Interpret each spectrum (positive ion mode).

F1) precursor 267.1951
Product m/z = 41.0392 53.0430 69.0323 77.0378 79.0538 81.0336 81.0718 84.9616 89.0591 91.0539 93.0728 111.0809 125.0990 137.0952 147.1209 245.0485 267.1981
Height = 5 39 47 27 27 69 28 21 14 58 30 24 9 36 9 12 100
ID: Fragment formulas: 91.0539 C7H7+, 81.0336 C5H5O+. Tentative composition C16H27O3+. Elutes at 324 s.
Possible structures for C16H26O3 [M+H]+ (probability): 13% 1-[5-(methoxymethyl)furan-2-yl]decan-1-one, CCCCCCCCCC(=O)c1ccc(COC)o1; 4% CC1(C)CC(OCC23CCCCC2O3)C2OC2(C)C1; 83% not listed

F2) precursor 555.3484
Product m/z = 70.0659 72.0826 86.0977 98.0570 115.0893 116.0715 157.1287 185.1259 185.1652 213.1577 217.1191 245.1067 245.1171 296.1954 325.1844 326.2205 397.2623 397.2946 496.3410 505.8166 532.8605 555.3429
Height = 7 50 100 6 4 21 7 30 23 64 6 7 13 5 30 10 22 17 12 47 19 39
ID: Low-mass fragments fit 116.0715 C5H10NO2+, 86.0977 C5H12N+, 70.0659 C4H8N+. Elutes at 324 s.

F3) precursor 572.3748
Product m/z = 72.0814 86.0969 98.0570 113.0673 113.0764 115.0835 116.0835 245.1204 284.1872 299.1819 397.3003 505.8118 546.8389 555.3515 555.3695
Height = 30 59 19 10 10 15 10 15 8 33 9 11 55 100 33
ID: Neutral losses: NH3 to 555.3515. Low-mass fragments fit 86.0969 C5H12N+, 72.0814 C4H10N+. Elutes at 324 s.

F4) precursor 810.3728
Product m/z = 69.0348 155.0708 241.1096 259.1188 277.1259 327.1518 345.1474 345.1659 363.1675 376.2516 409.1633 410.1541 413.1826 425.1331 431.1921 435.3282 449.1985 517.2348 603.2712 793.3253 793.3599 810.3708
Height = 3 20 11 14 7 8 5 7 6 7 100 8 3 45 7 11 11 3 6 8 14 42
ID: [M+NH4]+ of C36H56O19; best candidate, uncertain: CC(O)CC(=O)OC(C)CC(=O)OC(C)CC(=O)OC(C)CC(=O)OC(C)CC(=O)OC(C)CC(=O)OC(C)CC(=O)OC(C)CC(=O)OC(C)CC(=O)O. A better scan would help confirm this. Elutes at 327 s.
Possible structures for C36H56O19 [M+NH4]+ (probability): 69% CC(O)CC(=O)OC(C)CC(=O)OC(C)CC(=O)OC(C)CC(=O)OC(C)CC(=O)OC(C)CC(=O)OC(C)CC(=O)OC(C)CC(=O)OC(C)CC(=O)O; 31% not listed

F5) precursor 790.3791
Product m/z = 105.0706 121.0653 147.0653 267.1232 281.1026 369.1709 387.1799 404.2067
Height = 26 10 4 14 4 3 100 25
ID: Likely formula C22H26O6 ([2M+NH4]+, ion C44H56NO12+). Another ion of the same compound would help confirm this. Elutes at 328 s.

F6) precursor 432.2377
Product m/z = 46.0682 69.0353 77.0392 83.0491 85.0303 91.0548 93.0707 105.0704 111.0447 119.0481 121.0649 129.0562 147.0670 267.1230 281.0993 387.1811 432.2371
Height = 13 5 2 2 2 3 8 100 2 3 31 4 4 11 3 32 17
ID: Neutral losses: C2H7N to 387.1811. Tentative composition C24H34NO6+. Elutes at 330 s.

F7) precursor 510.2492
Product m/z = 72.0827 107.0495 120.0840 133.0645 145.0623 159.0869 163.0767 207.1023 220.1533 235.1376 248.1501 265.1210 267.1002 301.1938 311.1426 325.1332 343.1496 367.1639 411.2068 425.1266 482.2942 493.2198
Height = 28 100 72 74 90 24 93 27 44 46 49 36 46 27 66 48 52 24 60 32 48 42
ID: Neutral losses: NH3 to 493.2198. Composition C29H36NO7+; not identified further. Class: Benzene and substituted derivatives. A better scan would help confirm this. Elutes at 331 s.

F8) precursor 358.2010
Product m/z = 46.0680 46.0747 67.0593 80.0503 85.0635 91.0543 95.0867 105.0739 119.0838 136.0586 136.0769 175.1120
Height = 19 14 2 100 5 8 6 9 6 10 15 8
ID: Low-mass fragments fit 95.0867 C7H11+, 91.0543 C7H7+, 80.0503 C5H6N+. Elutes at 331 s.

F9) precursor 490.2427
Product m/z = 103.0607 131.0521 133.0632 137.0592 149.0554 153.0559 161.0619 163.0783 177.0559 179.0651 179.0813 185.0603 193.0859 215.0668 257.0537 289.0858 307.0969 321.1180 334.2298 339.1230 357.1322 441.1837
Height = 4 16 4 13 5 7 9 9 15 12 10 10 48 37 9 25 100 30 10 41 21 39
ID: Assigned ions: 357.1322 C20H21O6+, 193.0859 C11H13O3+, 177.0559 C10H9O3+. Composition C26H36NO8+; not identified further. Much of the strong signal is not assigned to this ion. Elutes at 332 s.

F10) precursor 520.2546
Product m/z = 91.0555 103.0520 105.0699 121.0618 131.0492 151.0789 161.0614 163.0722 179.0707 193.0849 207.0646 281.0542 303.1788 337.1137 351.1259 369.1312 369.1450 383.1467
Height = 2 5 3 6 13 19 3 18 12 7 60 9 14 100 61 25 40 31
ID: Composition C27H38NO9+; not identified further. A better scan would help confirm this. Elutes at 333 s.

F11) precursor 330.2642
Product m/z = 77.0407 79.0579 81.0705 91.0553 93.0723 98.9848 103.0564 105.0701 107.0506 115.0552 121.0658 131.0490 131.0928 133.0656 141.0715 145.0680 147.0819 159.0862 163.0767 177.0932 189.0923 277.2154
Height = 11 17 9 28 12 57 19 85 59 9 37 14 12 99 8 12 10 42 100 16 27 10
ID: Main product ions: 163.0767 C10H11O2+, 133.0656 C9H9O+, 121.0658 C8H9O+, 105.0701 C8H9+. Tentative composition C18H36NO4+. Elutes at 333 s.

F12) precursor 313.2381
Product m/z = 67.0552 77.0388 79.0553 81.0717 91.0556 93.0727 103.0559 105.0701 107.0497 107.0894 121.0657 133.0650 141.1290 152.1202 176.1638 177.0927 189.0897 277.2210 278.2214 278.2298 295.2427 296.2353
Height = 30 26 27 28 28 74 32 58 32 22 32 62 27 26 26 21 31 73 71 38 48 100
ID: Fragments: 133.0650 C9H9O+, 121.0657 C8H9O+, 107.0497 C7H7O+, 105.0701 C8H9+, 91.0556 C7H7+, 67.0552 C5H7+. Tentative composition C18H33O4+. Elutes at 334 s.

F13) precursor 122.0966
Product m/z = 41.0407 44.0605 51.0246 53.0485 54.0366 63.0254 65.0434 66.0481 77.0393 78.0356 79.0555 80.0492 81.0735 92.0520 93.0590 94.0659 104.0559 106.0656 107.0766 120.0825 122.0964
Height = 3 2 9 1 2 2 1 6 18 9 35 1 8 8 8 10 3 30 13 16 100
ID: Neutral losses: C2H4 to 94.0659, C2H7N to 77.0393. Likely formula C8H11N ([M+H]+, ion C8H12N+). Class: Pyridines and derivatives. A better scan would help confirm this. Elutes at 334 s.
Possible structures for C8H11N [M+H]+ (probability): 39% 2,4,6-Trimethylpyridine, Cc1cc(C)nc(C)c1; 5% 2,3,6-trimethylpyridine, Cc1ccc(C)c(C)n1; 56% not listed

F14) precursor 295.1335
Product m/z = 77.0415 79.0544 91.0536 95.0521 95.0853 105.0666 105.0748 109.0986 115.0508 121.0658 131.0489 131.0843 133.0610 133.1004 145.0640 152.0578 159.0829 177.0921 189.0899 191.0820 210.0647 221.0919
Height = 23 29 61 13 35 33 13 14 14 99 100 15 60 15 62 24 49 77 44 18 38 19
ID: Assigned ions: 189.0899 C12H13O2+, 177.0921 C11H13O2+, 145.0640 C10H9O+, 131.0489 C9H7O+, 121.0658 C8H9O+, 91.0536 C7H7+. Tentative composition C19H19O3+. Elutes at 334 s.
Possible structures for C19H18O3 [M+H]+ (probability): 14% COc1ccc(C=C2CCc3ccc(OC)cc3C2=O)cc1; 86% not listed

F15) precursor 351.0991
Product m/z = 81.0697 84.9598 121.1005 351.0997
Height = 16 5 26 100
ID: Tentative composition C19H20KO4+. Another ion of the same compound would help confirm this. Elutes at 334 s.

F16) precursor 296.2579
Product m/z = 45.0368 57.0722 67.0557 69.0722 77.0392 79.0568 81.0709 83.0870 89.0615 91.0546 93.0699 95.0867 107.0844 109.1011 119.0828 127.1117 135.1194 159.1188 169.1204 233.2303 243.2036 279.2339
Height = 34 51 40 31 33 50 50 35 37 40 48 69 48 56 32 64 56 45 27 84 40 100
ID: Assigned ions: 279.2339 C18H31O2+, 127.1117 C8H15O+, 109.1011 C8H13+, 95.0867 C7H11+. Tentative composition C18H34NO2+. Elutes at 335 s.

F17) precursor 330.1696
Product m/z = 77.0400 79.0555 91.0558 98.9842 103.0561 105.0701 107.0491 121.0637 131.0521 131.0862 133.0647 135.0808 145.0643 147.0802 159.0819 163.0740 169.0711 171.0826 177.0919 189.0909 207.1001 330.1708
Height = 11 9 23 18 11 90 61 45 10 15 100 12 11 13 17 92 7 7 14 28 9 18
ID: Fragment formulas: 163.0740 C10H11O2+, 133.0647 C9H9O+, 107.0491 C7H7O+, 105.0701 C8H9+. [M+NH4]+ of C19H20O4; a weak lead is c1cc(OCC2CO2)ccc1Cc1ccc(OCC2CO2)cc1 or something close to it. Elutes at 335 s.
Possible structures for C19H20O4 [M+NH4]+ (probability): 30% c1cc(OCC2CO2)ccc1Cc1ccc(OCC2CO2)cc1; 12% c1ccc(OCC2CO2)c(Cc2ccccc2OCC2CO2)c1; 7% c1ccc(OCC2CO2)c(Cc2ccc(OCC3CO3)cc2)c1; 51% not listed

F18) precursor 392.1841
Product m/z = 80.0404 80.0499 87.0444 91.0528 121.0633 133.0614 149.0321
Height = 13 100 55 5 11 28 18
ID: Low-mass fragments fit 87.0444 C4H7O2+, 80.0499 C5H6N+. Elutes at 336 s.

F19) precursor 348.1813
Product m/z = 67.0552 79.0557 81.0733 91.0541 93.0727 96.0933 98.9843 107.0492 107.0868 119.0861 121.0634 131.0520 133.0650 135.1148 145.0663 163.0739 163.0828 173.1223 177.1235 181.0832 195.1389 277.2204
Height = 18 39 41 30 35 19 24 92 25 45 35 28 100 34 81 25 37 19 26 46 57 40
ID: Main product ions: 195.1389 C12H19O2+, 133.0650 C9H9O+, 119.0861 C9H11+, 107.0492 C7H7O+. Likely formula C19H25NO5 ([M+H]+, ion C19H26NO5+). Elutes at 337 s.
Possible structures (probability): 14% Farinosone C, CC(C=CC(=O)NC(CO)Cc1ccc(O)cc1)=CC(C)CC(=O)O as [M+H]+; 4% OCC(O)COc1ccc(Cc2ccc(OCC3CO3)cc2)cc1 as [M+NH4]+; 82% not listed

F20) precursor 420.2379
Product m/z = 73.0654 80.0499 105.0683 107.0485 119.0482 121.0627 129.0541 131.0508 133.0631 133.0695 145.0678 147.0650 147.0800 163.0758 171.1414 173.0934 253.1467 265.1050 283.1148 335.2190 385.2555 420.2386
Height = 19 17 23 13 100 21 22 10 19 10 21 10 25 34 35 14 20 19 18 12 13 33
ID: Tentative composition C23H34NO6+. A better scan would help confirm this. Elutes at 338 s.

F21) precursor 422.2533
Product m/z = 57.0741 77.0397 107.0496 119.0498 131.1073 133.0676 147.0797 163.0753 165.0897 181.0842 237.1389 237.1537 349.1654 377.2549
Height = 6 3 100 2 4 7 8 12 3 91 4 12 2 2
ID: Peaks explained: 181.0842 C10H13O3+, 163.0753 C10H11O2+, 107.0496 C7H7O+. Likely formula C23H32O6 ([M+NH4]+, ion C23H36NO6+). Elutes at 338 s.

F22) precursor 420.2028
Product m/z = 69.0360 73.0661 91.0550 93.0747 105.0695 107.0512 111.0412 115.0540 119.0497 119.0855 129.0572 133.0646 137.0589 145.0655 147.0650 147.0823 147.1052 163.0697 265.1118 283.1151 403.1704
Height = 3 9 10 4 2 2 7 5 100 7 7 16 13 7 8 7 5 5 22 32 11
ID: Tentative composition C22H30NO7+. Elutes at 339 s.

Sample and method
Source given for the study: unidentified soil organisms
Acquired on: TripleTOF 5600
This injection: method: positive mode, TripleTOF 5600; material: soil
Data set: Nitrogen deposition soil samples
